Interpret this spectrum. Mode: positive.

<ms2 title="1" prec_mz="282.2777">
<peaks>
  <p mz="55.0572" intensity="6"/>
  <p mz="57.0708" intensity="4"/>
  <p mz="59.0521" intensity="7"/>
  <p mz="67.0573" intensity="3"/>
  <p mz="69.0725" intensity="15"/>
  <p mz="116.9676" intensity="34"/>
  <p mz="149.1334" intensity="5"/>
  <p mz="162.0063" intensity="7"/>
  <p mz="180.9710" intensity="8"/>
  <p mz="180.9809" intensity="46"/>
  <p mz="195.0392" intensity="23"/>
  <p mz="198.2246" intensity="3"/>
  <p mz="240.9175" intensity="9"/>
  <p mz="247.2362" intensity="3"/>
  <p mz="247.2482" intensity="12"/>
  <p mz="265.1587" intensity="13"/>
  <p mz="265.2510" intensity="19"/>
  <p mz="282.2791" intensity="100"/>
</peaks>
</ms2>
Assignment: Tentative composition C18H36NO+. Eluted at 9.1 min.

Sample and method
Species: Mus musculus
Method: positive ion mode
Genotype: db/db diabetic
Health: diabetic
Material: Retina
Project: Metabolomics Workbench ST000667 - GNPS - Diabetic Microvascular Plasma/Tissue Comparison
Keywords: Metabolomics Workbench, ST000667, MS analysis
